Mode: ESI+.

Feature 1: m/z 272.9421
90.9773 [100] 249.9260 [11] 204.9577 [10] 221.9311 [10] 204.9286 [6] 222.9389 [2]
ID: Reads as inorganic or metal-containing ion. Estimated probability 0.80. Elutes at 0.5 min.

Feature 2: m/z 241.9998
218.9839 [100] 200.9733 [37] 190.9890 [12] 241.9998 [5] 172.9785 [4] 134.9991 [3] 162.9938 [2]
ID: Reads as inorganic or metal-containing ion. Estimated probability 0.80. Elutes at 0.5 min.

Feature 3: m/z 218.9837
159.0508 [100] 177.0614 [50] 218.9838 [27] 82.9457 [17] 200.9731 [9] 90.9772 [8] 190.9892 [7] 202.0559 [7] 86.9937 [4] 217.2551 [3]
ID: Reads as inorganic or metal-containing ion. This scan alone may not settle the call. Estimated probability 0.78. Elutes at 0.5 min.

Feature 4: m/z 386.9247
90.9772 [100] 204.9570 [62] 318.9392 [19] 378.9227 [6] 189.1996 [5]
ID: Reads as inorganic or metal-containing ion. Estimated probability 0.80. Elutes at 0.6 min.

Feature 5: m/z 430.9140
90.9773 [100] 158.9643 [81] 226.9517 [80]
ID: Reads as salt cluster ion (C6H6O12Na7+). Estimated probability 0.84. Elutes at 0.6 min.

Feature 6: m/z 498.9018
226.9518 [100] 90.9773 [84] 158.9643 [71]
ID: Reads as salt cluster ion (C7H3O10F6Na6+). Estimated probability 0.96. Elutes at 0.6 min.

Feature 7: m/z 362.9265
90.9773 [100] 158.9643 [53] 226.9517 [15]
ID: Reads as salt cluster ion (C5H5O10Na6+). Estimated probability 0.94. Elutes at 0.6 min.

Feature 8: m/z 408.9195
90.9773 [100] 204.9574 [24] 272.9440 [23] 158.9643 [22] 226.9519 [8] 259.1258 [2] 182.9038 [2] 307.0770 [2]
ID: Reads as inorganic or metal-containing ion. Estimated probability 0.80. Elutes at 0.6 min.

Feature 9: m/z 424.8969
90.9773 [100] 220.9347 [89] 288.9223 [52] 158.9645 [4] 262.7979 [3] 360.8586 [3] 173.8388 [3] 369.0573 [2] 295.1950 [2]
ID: Reads as inorganic or metal-containing ion. This scan alone may not settle the call. Estimated probability 0.78. Elutes at 0.6 min.

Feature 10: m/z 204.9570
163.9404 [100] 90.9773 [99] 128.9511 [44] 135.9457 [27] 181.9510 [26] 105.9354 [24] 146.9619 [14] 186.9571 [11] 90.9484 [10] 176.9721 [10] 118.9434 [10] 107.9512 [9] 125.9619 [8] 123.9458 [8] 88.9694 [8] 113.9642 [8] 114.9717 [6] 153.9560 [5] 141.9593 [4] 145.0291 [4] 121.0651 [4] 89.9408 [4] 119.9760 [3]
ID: Reads as inorganic or metal-containing ion. Estimated probability 0.80. Elutes at 0.6 min.

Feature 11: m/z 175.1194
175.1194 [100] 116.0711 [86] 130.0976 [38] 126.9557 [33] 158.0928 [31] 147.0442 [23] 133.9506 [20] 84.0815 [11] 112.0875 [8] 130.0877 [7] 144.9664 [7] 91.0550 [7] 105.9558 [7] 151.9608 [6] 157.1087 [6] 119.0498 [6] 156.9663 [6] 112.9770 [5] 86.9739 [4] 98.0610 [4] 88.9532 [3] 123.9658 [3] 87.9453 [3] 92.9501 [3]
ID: [M+H]+ of C6H14N4O2, probably Arginine, NC(N)=NCCCC(N)C(=O)O. Likely class: Carboxylic acids and derivatives. This scan alone may not settle the call. Estimated probability 0.84. Elutes at 0.6 min.
Possible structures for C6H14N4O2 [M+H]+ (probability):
Arginine, NC(N)=NCCCC(N)C(=O)O, p=0.84
something else, p=0.16
Fragment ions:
m/z 84.0815 C5H10N+ (CH5N3O2 lost)
m/z 98.0610 C5H8NO+ (CH7N3O lost)
m/z 112.0875 C5H10N3+ (CH5NO2 lost)
m/z 116.0711 C5H10NO2+ (CH5N3 lost)
m/z 130.0976 C5H12N3O+ (CH3NO lost)
m/z 157.1087 C6H13N4O+ (H2O lost)
m/z 158.0928 C6H12N3O2+ (NH3 lost)
m/z 175.1194 precursor

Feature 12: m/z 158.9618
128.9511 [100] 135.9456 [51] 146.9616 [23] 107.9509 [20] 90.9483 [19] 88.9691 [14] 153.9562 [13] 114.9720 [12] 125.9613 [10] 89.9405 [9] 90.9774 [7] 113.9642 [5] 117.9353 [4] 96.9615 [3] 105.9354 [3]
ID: Reads as inorganic or metal-containing ion. Estimated probability 0.80. Elutes at 0.6 min.

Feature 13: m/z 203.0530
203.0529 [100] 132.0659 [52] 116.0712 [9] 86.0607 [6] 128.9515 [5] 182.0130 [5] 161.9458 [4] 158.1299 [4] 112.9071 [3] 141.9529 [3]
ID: Best ion formula, uncertain: C6H12NaO6+. This scan alone may not settle the call. Elutes at 0.6 min.

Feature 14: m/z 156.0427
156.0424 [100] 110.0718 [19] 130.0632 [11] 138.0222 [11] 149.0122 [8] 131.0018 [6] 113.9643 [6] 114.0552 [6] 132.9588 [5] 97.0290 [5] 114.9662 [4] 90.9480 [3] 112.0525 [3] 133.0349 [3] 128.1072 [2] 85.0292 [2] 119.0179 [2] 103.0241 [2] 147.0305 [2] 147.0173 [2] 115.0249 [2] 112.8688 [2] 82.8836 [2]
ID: Precursor loses CO2 to 112.0525. No confident formula. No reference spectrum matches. Elutes at 0.6 min.

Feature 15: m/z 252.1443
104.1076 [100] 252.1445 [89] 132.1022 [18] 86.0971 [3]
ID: C10H22NO6+; most likely C10H22NO6 as [M]+. No structure assigned. Estimated probability 0.80. Elutes at 0.6 min.
Possible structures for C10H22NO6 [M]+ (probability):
C[N+](C)(C)CCOC(=O)C(O)C(O)C(O)CO (in silico), p=0.20
something else, p=0.80
Fragment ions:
m/z 104.1076 C5H14NO+ (C5H8O5 lost)
m/z 132.1022 C6H14NO2+ (C4H8O4 lost)
m/z 252.1445 precursor

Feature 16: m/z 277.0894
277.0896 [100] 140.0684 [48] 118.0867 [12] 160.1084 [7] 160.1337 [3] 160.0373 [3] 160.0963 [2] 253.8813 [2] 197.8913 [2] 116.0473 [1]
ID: Best ion formula, uncertain: C9H18NaO8+. Another ion of the same compound would help confirm this. Elutes at 0.6 min.

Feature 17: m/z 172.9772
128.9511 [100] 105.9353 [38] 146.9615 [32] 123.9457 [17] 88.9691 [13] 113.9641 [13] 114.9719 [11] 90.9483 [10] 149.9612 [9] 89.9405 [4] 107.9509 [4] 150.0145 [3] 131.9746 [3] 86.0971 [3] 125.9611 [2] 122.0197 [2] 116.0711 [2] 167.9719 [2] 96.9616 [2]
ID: Reads as inorganic or metal-containing ion. Estimated probability 0.80. Elutes at 0.6 min.

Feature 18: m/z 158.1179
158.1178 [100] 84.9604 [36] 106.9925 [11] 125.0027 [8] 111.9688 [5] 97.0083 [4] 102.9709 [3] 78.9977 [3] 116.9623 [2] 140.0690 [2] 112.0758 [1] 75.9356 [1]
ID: Ion formula C8H16NO2+; adduct and structure open. Another ion of the same compound would help confirm this. Elutes at 0.7 min.

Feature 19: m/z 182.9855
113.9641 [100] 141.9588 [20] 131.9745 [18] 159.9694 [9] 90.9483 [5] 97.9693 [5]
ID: Reads as inorganic or metal-containing ion. Estimated probability 0.80. Elutes at 0.7 min.

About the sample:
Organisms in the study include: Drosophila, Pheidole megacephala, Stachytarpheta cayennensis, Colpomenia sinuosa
Instrument: Q Exactive
Material: insect
Latitude and longitude as deposited: 21.65 N, 158.07 W
Method: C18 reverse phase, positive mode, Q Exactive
Extract: methanol-water (4:1)
Title: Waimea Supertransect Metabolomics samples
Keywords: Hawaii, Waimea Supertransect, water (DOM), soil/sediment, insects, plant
